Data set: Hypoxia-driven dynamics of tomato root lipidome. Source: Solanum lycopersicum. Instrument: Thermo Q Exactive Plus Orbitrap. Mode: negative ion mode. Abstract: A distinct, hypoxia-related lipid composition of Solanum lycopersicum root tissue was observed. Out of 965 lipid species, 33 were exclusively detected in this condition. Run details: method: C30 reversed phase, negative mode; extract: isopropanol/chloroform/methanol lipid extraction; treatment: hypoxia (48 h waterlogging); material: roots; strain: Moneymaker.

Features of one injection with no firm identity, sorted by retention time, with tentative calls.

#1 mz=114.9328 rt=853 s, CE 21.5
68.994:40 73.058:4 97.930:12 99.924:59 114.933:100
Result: Reads as inorganic or metal-containing ion. This scan alone may not settle the call. The spectrum may be mixed.

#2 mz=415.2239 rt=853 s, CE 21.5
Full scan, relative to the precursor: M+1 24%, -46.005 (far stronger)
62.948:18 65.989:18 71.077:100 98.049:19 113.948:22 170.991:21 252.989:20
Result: Ion formula probably C23H31N2O5-. This ion alone may not settle the call. Much of the strong signal is not assigned to this ion.

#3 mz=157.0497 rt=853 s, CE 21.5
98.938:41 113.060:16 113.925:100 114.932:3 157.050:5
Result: Reads as inorganic or metal-containing ion. The spectrum may be mixed.

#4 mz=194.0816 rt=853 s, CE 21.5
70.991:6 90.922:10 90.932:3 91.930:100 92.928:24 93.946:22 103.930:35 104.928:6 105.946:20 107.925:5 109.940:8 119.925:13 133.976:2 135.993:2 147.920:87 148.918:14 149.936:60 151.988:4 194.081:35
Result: Reads as inorganic or metal-containing ion. The spectrum may be mixed.

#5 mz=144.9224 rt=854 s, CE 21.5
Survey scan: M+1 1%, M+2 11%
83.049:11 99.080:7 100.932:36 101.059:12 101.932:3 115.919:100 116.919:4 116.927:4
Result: Reads as inorganic or metal-containing ion.

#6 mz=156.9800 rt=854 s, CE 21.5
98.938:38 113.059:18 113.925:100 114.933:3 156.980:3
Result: Reads as inorganic or metal-containing ion.

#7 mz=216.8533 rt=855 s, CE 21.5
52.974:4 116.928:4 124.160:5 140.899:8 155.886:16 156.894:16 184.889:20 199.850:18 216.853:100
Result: Reads as inorganic or metal-containing ion.

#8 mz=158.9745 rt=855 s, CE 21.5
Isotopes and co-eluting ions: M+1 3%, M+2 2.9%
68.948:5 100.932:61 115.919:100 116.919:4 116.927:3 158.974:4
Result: Reads as inorganic or metal-containing ion.

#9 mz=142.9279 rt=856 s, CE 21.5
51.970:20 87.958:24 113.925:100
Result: Reads as inorganic or metal-containing ion. This scan alone may not settle the call. The spectrum may be mixed.

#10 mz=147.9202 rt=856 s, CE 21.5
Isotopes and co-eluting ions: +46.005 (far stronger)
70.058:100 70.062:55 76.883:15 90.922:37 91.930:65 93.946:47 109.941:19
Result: Reads as inorganic or metal-containing ion. This scan alone may not settle the call.

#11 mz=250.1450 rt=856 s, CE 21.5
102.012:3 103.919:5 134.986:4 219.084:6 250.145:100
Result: Reads as inorganic or metal-containing ion. This scan alone may not settle the call.

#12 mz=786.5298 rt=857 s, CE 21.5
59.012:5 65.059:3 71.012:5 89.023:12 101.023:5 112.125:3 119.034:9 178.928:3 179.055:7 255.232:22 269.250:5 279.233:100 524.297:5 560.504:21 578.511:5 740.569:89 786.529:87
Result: Ion formula probably C42H77NO10P-. Likely class: Glycerophospholipids. The spectrum may be mixed.
Assigned peaks: 255.232 C16H31O2- | 269.250 C17H33O2- | 279.233 C18H31O2- | 560.504 C36H66NO3- | 786.529 precursor

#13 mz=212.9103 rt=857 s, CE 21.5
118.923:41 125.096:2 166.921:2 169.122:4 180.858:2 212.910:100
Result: Reads as inorganic or metal-containing ion. This scan alone may not settle the call.

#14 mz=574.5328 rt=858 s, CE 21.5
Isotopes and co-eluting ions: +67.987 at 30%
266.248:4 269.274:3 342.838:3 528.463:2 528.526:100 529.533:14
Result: Reads as inorganic or metal-containing ion. This scan alone may not settle the call.

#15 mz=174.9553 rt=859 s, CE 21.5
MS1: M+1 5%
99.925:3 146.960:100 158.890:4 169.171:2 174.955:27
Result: Reads as inorganic or metal-containing ion. This scan alone may not settle the call.

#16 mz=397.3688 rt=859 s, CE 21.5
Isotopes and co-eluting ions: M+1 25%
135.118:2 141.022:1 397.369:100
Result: Ion formula C25H49O3-; adduct and structure open. This scan alone may not settle the call.
Assigned peaks: 135.118 C10H15- | 397.369 precursor
Candidates for C25H50O3 [M-H]-, with the chance of each: 12-hydroxypentacosanoic acid, CCCCCCCCCCCCCC(O)CCCCCCCCCCC(=O)O, p=0.06 | 11-hydroxypentacosanoic acid, CCCCCCCCCCCCCCC(O)CCCCCCCCCC(=O)O, p=0.06 | 13-hydroxypentacosanoic acid, CCCCCCCCCCCCC(O)CCCCCCCCCCCC(=O)O (in silico), p=0.04 | none of these, p=0.84

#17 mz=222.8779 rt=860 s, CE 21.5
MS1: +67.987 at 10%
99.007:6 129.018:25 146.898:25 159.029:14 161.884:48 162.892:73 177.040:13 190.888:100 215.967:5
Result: Reads as inorganic or metal-containing ion.

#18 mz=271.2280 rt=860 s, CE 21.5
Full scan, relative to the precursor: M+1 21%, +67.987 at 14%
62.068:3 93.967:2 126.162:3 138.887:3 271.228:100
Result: Ion formula probably C16H31O3-.

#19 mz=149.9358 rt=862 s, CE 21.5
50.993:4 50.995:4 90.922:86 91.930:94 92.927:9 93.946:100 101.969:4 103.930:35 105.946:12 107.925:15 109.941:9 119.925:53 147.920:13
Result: Reads as inorganic or metal-containing ion.

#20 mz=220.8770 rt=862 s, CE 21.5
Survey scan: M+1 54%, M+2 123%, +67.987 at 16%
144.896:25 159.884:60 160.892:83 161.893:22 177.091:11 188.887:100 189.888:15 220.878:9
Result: Reads as inorganic or metal-containing ion.

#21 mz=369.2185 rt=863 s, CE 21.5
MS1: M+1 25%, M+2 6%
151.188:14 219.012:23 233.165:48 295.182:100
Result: Ion formula probably C22H29N2O3-.
Assigned peaks: 233.165 C14H21N2O- loss of C8H8O2 | 295.182 C19H23N2O- loss of C3H6O2

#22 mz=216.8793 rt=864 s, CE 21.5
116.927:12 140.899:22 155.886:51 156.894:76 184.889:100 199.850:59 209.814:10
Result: Reads as inorganic or metal-containing ion. The spectrum may be mixed.
